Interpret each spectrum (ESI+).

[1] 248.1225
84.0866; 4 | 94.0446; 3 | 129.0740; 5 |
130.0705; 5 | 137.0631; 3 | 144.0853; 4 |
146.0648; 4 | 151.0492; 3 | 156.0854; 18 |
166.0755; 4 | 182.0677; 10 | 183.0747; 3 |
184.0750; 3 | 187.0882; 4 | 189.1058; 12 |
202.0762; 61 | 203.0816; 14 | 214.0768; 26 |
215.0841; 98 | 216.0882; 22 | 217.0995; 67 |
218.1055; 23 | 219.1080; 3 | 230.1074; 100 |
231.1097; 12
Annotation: Reads as metal adduct ion. Estimated probability 0.51. tR 155 s.

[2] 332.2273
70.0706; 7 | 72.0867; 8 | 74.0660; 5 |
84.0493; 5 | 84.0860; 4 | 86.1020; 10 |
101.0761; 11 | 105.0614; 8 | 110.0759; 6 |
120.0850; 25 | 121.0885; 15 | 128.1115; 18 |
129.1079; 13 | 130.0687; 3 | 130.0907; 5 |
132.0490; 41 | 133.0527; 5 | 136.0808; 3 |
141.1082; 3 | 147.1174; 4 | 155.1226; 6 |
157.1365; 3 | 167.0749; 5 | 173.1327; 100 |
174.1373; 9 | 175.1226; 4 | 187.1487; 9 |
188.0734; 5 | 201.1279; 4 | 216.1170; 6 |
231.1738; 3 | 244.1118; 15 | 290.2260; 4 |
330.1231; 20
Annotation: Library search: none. Candidate ion formulas, none certain: C17H34NO3S+ (45% of fragment height). tR 178 s.

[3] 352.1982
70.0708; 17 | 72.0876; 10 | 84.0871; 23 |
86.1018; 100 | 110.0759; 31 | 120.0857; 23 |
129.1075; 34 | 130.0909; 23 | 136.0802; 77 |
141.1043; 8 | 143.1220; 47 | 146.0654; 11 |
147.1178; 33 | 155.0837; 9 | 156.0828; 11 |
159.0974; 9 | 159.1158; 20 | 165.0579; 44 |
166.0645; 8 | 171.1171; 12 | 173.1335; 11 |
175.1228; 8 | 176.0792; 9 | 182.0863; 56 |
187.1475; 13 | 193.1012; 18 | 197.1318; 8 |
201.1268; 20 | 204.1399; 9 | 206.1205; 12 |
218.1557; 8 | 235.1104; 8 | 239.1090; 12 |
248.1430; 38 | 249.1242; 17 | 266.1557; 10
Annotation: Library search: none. Formula: undetermined. Fragments with one fitting formula: 147.1178 C11H15+, 141.1043 C7H13N2O+. tR 177 s.

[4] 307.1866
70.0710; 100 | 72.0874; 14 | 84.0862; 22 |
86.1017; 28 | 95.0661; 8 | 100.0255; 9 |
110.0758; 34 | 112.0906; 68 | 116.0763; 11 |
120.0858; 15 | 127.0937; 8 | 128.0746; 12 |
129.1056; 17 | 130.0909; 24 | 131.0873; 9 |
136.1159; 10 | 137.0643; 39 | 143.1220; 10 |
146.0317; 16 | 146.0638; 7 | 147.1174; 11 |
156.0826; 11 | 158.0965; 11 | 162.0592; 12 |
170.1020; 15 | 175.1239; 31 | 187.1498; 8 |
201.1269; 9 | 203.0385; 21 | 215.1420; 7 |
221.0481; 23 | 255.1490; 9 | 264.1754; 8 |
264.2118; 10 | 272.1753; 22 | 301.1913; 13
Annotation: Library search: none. Formula: undetermined. Fragments with one fitting formula: 131.0873 C10H11+. tR 179 s.

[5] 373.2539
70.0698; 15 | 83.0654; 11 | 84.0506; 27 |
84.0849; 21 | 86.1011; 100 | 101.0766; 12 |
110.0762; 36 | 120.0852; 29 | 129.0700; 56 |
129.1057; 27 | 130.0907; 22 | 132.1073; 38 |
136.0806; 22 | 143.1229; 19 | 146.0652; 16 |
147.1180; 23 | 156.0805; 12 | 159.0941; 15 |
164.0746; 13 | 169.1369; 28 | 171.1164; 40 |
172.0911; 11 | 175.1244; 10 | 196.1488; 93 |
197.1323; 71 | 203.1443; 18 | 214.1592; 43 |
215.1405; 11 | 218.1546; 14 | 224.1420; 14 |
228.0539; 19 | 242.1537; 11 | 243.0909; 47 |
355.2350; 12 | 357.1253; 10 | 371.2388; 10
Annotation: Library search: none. Formula: undetermined. Fragments with one fitting formula: 147.1180 C11H15+. tR 196 s.

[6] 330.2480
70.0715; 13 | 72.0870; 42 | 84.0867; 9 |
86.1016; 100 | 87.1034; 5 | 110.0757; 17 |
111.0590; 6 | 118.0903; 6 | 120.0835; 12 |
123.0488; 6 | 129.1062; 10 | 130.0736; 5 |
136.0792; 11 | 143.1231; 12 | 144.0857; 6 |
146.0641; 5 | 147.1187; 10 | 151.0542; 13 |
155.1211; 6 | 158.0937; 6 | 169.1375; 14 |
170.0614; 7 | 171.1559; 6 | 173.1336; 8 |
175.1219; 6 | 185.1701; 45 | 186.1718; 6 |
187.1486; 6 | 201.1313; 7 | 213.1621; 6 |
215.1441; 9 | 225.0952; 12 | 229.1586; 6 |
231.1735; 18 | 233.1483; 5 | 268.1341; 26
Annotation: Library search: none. Formula: undetermined. tR 194 s.

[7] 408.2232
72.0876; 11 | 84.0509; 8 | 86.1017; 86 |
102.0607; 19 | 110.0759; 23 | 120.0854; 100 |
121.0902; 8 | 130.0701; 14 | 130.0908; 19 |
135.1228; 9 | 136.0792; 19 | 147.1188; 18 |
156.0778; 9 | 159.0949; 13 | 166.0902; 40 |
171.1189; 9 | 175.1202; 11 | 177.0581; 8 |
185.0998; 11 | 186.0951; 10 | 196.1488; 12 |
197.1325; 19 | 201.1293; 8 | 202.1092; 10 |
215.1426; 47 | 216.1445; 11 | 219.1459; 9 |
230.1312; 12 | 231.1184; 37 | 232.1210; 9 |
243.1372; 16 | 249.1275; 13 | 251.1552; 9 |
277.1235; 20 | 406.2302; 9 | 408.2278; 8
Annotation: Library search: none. Formula: undetermined. Fragments with one fitting formula: 147.1188 C11H15+. tR 216 s.

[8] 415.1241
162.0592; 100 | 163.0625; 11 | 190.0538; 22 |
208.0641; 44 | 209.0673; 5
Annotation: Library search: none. Candidate ion formulas, none certain: C14H27N2O8S2+ (100% of fragment height). tR 164 s.

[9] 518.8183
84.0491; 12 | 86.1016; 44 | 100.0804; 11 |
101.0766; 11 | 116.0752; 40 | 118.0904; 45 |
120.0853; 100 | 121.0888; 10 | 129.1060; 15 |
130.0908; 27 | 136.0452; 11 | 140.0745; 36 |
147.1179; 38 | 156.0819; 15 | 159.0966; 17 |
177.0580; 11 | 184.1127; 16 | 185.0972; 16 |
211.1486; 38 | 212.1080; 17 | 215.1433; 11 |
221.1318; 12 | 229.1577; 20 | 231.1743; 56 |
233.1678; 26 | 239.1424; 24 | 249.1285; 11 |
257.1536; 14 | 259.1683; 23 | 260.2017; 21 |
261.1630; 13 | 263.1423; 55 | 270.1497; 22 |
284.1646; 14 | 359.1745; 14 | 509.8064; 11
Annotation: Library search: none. Formula: undetermined. Fragments with one fitting formula: 156.0819 C11H10N+, 147.1179 C11H15+. tR 228 s.

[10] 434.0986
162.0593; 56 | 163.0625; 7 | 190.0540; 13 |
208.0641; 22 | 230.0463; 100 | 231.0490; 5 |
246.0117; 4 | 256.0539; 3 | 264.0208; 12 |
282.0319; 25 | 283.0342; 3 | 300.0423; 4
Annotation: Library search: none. Candidate ion formulas, none certain: C15H21N3O10P+ (98% of fragment height). tR 167 s.

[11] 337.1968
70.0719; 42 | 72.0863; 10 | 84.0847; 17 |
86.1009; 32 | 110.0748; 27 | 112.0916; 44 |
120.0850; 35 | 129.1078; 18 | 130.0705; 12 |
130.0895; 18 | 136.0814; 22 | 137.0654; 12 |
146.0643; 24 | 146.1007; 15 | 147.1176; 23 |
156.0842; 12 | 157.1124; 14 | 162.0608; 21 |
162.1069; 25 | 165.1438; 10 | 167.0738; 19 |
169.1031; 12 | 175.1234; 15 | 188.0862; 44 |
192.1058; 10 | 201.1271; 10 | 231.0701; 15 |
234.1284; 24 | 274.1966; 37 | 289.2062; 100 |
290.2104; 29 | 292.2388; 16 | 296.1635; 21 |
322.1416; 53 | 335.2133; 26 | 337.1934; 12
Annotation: Likely calcium adduct ion: CaC14H35NO3S+. Estimated probability 0.59. tR 185 s.

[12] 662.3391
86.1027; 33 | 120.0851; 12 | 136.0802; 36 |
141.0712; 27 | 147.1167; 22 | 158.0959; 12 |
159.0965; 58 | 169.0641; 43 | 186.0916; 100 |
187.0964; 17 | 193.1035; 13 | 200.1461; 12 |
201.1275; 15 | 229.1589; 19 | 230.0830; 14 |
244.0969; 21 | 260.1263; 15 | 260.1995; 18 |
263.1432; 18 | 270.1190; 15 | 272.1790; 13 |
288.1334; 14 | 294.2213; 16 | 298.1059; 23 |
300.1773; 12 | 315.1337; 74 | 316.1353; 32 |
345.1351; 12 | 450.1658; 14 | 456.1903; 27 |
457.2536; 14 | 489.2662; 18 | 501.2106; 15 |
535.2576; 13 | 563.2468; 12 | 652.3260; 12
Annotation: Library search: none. Formula: undetermined. Fragments with one fitting formula: 141.0712 C11H9+. tR 222 s.

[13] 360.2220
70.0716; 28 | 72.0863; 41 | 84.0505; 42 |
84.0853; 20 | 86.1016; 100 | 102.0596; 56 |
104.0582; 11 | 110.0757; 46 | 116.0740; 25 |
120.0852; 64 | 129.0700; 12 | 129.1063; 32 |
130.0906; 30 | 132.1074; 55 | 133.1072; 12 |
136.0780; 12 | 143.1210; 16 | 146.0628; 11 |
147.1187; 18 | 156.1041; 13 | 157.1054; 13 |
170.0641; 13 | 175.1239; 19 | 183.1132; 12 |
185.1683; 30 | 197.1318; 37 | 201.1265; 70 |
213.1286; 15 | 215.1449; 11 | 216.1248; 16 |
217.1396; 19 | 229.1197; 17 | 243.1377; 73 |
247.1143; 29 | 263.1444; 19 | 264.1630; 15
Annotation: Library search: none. Formula: undetermined. Fragments with one fitting formula: 156.1041 C8H14NO2+, 147.1187 C11H15+. tR 191 s.

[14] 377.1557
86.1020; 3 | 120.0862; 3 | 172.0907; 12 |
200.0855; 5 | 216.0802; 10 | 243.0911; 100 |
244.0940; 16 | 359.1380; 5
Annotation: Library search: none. Candidate ion formulas, none certain: C19H25N2O4S+ (74% of fragment height). tR 192 s.

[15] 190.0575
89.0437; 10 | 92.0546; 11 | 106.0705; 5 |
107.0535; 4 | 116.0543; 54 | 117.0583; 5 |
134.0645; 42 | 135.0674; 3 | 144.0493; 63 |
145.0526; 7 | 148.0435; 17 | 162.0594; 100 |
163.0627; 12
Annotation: Likely aluminium adduct ion: AlC10H11O2+. Estimated probability 0.58. tR 167 s.

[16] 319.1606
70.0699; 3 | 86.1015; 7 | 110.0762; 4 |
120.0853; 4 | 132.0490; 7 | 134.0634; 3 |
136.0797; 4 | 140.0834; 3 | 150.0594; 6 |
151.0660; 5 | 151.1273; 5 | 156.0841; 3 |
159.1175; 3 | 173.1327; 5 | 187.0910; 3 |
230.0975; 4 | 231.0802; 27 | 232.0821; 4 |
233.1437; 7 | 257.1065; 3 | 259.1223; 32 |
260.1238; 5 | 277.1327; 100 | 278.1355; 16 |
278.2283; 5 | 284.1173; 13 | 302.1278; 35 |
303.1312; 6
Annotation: Reads as metal adduct ion. Estimated probability 0.55. tR 175 s.

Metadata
Acquired on: impact
Run type: pooled QC
Method: LC-MS C18 positive ESI, maXis Impact
Accession: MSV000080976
